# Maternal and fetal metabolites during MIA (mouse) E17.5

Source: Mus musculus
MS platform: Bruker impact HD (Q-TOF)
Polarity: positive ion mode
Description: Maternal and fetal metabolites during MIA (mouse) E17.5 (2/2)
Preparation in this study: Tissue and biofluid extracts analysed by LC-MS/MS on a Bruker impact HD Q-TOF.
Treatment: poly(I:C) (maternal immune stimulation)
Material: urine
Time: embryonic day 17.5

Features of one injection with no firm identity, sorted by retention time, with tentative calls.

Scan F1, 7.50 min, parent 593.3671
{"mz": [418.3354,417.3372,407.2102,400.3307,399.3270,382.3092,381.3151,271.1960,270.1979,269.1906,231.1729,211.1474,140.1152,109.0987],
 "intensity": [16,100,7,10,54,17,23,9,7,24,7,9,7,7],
 "annotation": ["","C27H45O3+","","","C27H43O2+","","C27H41O+","","","C19H25O+","C16H23O+","C16H19+","",""]}
Call: Ion formula probably C33H53O9+. This scan alone may not settle the call.

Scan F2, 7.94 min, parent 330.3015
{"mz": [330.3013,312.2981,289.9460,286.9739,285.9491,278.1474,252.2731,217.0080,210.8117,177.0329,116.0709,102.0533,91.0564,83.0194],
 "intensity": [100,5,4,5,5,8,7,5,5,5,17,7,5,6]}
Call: Ion formula probably C19H40NO3+. This scan alone may not settle the call.

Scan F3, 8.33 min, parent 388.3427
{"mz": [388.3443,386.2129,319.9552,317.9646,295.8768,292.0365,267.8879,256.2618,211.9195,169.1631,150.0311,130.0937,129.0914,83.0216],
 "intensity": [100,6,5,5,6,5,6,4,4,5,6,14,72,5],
 "annotation": ["C22H46NO4+ precursor","","","","","","","C16H34NO+","","","","","C7H13O2+",""]}
Call: Ion formula probably C22H46NO4+. This scan alone may not settle the call.

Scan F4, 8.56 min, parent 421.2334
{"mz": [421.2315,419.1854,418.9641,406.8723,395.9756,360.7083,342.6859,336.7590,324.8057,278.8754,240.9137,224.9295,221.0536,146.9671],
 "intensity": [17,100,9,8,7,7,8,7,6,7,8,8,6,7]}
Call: Ion formula probably C18H39NaO7P+. This scan alone may not settle the call. Some main peaks are unassigned, so the spectrum may be mixed.

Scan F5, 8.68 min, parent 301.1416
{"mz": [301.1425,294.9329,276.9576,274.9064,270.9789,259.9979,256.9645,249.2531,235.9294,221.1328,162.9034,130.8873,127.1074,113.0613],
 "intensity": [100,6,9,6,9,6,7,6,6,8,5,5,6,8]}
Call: Ion formula probably C16H22NaO4+. This ion alone may not settle the call.

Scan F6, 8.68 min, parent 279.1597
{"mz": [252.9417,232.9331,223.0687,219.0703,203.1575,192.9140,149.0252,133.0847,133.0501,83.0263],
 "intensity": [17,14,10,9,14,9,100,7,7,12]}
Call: Likely formula C16H22O4 ([M+H]+, ion C16H23O4+). Some main peaks are unassigned, so the spectrum may be mixed.

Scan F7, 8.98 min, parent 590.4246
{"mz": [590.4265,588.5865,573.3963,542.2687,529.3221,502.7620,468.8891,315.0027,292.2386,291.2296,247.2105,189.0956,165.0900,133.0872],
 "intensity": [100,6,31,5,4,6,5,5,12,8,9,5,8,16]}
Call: Ion formula probably C31H60NO9+.

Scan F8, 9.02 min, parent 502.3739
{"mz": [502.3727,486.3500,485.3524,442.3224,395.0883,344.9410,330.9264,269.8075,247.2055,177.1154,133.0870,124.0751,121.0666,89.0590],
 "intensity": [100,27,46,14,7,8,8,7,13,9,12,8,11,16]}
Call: Ion formula probably C27H52NO7+.

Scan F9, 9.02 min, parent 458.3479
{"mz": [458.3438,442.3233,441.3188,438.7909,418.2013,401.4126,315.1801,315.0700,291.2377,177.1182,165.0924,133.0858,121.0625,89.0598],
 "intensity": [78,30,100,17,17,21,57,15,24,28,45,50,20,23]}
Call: Precursor loses NH3 to 441.3188. By mass alone: 89.0598 C4H9O2+. Possible markers: 89.0598 (polyethylene glycol unit).

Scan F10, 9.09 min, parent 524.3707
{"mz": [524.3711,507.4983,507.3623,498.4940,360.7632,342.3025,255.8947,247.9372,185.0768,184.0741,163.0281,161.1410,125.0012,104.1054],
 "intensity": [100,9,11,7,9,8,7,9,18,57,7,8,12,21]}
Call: Ion formula C26H55NO7P+; adduct and structure open.

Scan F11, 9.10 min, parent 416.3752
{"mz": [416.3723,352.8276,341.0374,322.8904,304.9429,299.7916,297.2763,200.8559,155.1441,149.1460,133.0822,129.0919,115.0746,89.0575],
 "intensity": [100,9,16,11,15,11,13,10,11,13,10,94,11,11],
 "annotation": ["C24H50NO4+ precursor","","","","","","C19H37O2+","","C10H19O+","","","C7H13O2+","C6H11O2+",""]}
Call: Ion formula probably C24H50NO4+. This scan alone may not settle the call.

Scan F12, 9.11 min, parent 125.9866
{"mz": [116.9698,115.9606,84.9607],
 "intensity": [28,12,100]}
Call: Reads as inorganic or metal-containing ion.

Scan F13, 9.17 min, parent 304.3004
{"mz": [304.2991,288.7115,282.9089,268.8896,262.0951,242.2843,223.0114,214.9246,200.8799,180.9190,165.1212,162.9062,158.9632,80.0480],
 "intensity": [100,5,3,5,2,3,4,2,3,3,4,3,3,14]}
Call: Ion formula C21H38N+; adduct and structure open.

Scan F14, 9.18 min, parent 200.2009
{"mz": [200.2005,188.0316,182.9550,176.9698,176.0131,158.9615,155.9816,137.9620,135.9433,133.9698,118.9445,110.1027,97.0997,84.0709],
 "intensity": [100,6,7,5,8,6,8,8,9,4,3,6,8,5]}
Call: Ion formula probably C12H26NO+.

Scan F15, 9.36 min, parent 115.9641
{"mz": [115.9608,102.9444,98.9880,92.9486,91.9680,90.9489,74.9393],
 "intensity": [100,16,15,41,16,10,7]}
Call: Reads as inorganic or metal-containing ion. This scan alone may not settle the call.
